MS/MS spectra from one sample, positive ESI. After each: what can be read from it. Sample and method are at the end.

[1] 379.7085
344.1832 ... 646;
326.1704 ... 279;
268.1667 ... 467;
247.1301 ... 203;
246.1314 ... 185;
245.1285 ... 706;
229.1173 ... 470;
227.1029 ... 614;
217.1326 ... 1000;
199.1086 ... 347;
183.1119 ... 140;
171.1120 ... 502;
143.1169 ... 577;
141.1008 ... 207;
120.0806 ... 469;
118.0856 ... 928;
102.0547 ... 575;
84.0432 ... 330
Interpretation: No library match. Formula: undetermined. By mass alone: 120.0806 C8H10N+, 118.0856 C5H12NO2+, 102.0547 C4H8NO2+. It comes off at 2.7 min.

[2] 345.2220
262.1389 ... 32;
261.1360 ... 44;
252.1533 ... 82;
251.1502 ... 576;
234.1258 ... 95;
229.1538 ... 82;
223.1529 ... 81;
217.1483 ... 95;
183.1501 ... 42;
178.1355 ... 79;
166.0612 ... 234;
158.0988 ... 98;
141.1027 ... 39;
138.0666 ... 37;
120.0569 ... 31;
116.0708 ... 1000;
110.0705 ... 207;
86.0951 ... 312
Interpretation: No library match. Formula: undetermined. By mass alone: 116.0708 C5H10NO2+, 86.0951 C5H12N+. It comes off at 2.7 min.

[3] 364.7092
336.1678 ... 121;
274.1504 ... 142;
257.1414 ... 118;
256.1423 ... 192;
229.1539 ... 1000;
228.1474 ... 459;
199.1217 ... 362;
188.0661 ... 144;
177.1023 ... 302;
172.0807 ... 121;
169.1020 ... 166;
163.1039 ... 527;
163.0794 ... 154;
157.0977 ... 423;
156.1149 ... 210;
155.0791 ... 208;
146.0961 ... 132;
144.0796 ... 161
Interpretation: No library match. Formula: undetermined. By mass alone: 146.0961 C10H12N+. It comes off at 2.7 min.

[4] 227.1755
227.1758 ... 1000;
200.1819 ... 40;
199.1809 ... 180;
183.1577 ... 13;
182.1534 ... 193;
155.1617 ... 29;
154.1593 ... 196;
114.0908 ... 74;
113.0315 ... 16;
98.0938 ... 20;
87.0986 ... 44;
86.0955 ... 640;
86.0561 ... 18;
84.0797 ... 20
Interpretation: Tentatively Cyclo(L-leucyl-leucyl), CC(C)CC1NC(=O)C(CC(C)C)NC1=O or a related isomer (C12H22N2O2, [M+H]+). It comes off at 2.8 min.
Structure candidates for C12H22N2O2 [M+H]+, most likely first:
  Cyclo(L-leucyl-leucyl), CC(C)CC1NC(=O)C(CC(C)C)NC1=O 0.51
  Cyclo-(Leu-Ile), CCC(C)C1N=C(O)C(CC(C)C)N=C1O 0.04
  other 0.45
Annotated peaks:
  86.0955: C5H12N+
  114.0908: C6H12NO+
  154.1593: C10H20N+ (C2H3NO2 lost)
  182.1534: C11H20NO+ (CH3NO lost)
  199.1809: C11H23N2O+ (CO lost)
  227.1758: C12H23N2O2+ precursor

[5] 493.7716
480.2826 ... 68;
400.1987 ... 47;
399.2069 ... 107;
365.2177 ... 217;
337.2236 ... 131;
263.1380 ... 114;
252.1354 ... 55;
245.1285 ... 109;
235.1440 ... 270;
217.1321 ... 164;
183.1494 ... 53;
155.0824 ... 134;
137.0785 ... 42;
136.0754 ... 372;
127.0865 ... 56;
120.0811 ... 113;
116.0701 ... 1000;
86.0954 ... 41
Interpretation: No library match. Formula: undetermined. By mass alone: 120.0811 C8H10N+, 116.0701 C5H10NO2+. It comes off at 2.8 min.

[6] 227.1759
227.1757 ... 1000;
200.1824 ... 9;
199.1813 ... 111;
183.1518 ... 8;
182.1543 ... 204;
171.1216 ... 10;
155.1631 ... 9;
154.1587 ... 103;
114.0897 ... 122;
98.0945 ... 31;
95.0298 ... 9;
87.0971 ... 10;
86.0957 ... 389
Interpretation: Tentatively Cyclo(L-leucyl-leucyl), CC(C)CC1NC(=O)C(CC(C)C)NC1=O or a related isomer (C12H22N2O2, [M+H]+). It comes off at 2.8 min.
Structure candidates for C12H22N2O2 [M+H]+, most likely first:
  Cyclo(L-leucyl-leucyl), CC(C)CC1NC(=O)C(CC(C)C)NC1=O 0.50
  Cyclo-(Leu-Ile), CCC(C)C1N=C(O)C(CC(C)C)N=C1O 0.04
  other 0.46
Annotated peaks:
  86.0957: C5H12N+
  114.0897: C6H12NO+
  154.1587: C10H20N+ (C2H3NO2 lost)
  182.1543: C11H20NO+ (CH3NO lost)
  199.1813: C11H23N2O+ (CO lost)
  227.1757: C12H23N2O2+ precursor

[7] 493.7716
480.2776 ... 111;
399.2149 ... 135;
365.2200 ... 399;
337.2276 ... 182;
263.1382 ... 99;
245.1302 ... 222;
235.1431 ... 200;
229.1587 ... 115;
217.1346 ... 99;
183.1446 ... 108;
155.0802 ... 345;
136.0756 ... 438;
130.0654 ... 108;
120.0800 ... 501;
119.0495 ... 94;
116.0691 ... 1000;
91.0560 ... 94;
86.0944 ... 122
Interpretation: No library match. Formula: undetermined. By mass alone: 130.0654 C9H8N+, 120.0800 C8H10N+, 116.0691 C5H10NO2+. It comes off at 2.8 min.

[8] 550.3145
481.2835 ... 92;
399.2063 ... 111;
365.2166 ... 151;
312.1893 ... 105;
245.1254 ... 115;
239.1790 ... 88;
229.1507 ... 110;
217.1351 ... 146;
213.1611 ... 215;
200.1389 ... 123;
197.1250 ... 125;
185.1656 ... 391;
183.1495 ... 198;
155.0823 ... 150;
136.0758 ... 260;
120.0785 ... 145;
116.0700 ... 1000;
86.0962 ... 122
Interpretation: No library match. Formula: undetermined. By mass alone: 136.0758 C8H10NO+, 116.0700 C5H10NO2+, 86.0962 C5H12N+. It comes off at 2.9 min.

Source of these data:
Organism listed for the study: Homo sapiens
Instrument: maXis
This injection: medium: reinforced clostridial medium; extract: SPE, 100% methanol elution; setting: anaerobic; method: C18 reverse phase, positive ESI, maXis Impact HD; material: culture supernatant
Study: HMP cultures full set
Tags: bacteria, cultures, gut
Accession: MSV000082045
